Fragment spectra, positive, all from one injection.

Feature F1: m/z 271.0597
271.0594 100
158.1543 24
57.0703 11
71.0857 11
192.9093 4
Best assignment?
Ion formula probably C15H11O5+. Observed at 7.8 min.

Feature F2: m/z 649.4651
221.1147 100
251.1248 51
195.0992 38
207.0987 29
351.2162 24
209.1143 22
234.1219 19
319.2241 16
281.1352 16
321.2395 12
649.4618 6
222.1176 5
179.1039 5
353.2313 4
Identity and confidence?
Ranked ion formulas (unconfirmed): C36H66NaO8+ (score 0.27, explains 88%). Observed at 7.9 min.

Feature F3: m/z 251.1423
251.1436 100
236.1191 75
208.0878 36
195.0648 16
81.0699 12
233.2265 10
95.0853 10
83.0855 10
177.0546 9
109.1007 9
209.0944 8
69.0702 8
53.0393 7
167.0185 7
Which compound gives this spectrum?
Ion formula probably C18H19O+. (p = 0.72). Observed at 8.1 min.
Peak assignments: 251.1436 = precursor; 236.1191 = C17H16O+•; 208.0878 = C15H12O+•; 109.1007 = C8H13+; 95.0853 = C7H11+; 83.0855 = C6H11+; 81.0699 = C6H9+; 69.0702 = C5H9+; 53.0393 = C4H5+

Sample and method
Source given for the study: C57BL/6N
Acquired on: Q Exactive
Material: control food
Time: pre sleep deprivation
Extract: methanol-water (1:1)
Method: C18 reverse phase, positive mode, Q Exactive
Latitude and longitude as deposited: 42.06 N, 87.67 W
Study: ONR Primary - Stool
Tags: sleep, GNPS, ONR, Stool, Metabolomics
Accession: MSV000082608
